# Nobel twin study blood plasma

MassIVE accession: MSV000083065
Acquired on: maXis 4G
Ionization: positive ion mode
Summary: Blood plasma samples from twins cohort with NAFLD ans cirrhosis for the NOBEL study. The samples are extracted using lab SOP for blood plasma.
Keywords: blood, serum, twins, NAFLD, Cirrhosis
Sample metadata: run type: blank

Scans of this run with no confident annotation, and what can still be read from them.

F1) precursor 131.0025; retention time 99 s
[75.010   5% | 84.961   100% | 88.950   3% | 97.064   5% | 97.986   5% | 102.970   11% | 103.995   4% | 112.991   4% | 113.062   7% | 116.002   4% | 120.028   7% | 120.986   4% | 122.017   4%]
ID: Likely inorganic or metal-containing ion.

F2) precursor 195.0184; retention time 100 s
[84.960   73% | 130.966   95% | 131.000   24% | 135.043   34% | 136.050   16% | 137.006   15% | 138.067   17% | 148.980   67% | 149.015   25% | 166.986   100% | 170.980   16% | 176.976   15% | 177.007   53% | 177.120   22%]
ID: Mass differences fit H2O to 177.007, C2H4 to 166.986.

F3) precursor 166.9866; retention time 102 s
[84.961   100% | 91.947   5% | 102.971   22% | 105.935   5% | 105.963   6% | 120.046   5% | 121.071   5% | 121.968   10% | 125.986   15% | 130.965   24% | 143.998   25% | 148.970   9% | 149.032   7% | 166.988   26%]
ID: Likely inorganic or metal-containing ion.

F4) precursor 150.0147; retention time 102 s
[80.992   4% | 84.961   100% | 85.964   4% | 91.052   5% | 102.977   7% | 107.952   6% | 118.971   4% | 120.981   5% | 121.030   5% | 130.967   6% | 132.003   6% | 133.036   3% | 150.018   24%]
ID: Likely inorganic or metal-containing ion. This scan alone may not settle the call.

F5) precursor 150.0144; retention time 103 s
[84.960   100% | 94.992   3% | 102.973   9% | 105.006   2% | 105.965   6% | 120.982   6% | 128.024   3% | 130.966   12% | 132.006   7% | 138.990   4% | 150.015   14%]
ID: Likely inorganic or metal-containing ion.

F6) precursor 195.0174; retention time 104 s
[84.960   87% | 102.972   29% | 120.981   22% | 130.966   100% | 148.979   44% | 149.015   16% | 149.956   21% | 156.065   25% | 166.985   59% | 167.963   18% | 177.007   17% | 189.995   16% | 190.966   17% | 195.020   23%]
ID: Likely inorganic or metal-containing ion.

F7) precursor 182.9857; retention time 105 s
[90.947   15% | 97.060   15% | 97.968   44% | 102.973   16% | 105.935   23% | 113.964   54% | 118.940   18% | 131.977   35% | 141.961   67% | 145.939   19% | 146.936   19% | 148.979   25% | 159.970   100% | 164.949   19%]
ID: Likely inorganic or metal-containing ion.

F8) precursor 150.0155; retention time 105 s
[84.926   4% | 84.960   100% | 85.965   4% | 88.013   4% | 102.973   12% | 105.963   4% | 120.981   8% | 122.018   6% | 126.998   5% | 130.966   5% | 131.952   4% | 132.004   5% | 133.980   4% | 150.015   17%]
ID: Likely inorganic or metal-containing ion.

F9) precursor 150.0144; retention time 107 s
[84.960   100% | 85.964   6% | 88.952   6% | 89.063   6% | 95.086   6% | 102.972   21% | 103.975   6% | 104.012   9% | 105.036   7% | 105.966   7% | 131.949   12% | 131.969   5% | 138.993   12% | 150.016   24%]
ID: Likely inorganic or metal-containing ion.

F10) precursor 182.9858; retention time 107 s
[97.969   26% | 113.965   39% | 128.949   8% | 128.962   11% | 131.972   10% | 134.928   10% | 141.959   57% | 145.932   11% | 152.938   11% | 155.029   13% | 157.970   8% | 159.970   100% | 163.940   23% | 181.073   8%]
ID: Likely inorganic or metal-containing ion.

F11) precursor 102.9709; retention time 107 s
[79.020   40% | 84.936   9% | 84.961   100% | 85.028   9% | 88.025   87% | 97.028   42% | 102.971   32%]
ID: Mass differences fit H2O to 84.961.

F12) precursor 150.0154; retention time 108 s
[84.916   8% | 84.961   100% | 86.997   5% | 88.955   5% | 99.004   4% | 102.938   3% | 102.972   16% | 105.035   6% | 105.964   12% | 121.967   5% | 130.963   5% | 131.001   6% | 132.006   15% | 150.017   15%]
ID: Likely inorganic or metal-containing ion.

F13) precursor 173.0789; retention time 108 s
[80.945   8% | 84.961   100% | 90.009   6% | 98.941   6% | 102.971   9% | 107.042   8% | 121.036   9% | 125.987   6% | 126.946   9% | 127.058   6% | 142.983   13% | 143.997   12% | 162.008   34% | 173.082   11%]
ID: Ion formula probably C6H14NaO4+. The call may need more than this one scan. Some main peaks are unassigned, so the spectrum may be mixed.

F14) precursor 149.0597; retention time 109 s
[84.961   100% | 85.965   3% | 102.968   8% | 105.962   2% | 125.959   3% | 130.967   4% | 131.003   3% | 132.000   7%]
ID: Ion formula probably C9H9O2+. This ion alone may not settle the call. Some main peaks are unassigned, so the spectrum may be mixed.

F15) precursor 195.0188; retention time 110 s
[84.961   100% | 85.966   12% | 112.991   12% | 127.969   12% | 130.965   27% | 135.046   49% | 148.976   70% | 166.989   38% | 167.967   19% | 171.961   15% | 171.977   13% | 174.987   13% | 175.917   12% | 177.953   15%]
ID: Likely inorganic or metal-containing ion.

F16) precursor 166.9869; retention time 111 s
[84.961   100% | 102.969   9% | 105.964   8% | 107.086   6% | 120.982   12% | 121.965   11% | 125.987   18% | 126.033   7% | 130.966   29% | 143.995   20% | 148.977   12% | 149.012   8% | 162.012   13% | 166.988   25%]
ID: Likely inorganic or metal-containing ion.

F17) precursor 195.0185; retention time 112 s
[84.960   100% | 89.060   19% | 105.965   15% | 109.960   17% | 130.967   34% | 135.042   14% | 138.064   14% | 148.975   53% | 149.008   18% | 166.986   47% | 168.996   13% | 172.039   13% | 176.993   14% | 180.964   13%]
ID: Mass differences fit C2H4 to 166.986, C2H6O to 148.975.

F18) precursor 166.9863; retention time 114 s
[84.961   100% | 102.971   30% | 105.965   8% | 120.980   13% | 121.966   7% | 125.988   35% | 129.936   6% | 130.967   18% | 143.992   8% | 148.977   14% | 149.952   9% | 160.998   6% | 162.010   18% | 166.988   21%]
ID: Likely inorganic or metal-containing ion.

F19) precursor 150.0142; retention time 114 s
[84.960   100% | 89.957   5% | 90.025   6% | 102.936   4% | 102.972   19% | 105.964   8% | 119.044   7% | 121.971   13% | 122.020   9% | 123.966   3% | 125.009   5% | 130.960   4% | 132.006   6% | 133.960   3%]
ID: Likely inorganic or metal-containing ion.

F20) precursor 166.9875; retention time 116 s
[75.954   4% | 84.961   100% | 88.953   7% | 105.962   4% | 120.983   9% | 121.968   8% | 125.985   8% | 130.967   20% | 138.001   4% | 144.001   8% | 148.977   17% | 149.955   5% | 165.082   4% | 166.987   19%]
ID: Likely inorganic or metal-containing ion.

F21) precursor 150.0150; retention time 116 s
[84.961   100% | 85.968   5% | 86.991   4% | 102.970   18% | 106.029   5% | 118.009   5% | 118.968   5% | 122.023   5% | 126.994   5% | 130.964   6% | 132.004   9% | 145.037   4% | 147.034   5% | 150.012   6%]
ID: Likely inorganic or metal-containing ion.

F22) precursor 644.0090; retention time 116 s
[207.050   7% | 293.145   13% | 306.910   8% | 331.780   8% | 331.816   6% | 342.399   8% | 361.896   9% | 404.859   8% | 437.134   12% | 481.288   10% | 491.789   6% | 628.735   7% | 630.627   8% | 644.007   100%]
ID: Likely inorganic or metal-containing ion.

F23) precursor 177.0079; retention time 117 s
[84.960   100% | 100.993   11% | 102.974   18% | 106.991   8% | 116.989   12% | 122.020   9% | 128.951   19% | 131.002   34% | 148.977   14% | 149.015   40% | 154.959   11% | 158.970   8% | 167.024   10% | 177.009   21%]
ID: Likely iron adduct ion: FeC4H11NO3+. This scan alone may not settle the call.

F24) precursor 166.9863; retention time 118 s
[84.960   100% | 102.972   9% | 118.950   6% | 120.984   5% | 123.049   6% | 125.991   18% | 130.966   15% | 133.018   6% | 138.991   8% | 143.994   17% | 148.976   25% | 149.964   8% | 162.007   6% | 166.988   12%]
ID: Likely inorganic or metal-containing ion.

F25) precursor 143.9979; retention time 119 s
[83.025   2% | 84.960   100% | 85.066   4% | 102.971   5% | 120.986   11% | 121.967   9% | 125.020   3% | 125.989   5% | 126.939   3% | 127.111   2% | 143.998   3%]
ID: Likely inorganic or metal-containing ion.

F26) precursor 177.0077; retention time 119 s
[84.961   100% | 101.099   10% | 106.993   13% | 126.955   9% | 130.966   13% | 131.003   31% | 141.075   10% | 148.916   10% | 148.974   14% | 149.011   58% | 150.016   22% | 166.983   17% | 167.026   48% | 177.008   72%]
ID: Likely iron adduct ion: FeC4H11NO3+.

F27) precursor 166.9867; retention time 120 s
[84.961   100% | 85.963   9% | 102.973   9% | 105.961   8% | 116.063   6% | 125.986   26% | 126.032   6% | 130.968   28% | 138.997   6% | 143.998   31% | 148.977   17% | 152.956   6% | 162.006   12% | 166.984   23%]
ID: Likely inorganic or metal-containing ion.

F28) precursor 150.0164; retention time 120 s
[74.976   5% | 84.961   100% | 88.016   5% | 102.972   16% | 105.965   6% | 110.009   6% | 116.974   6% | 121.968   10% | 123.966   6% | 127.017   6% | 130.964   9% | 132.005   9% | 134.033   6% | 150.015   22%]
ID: Likely inorganic or metal-containing ion.

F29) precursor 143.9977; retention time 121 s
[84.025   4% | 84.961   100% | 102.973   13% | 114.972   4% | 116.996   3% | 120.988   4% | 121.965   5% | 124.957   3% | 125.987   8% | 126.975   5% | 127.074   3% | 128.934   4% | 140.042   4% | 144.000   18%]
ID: Likely inorganic or metal-containing ion.
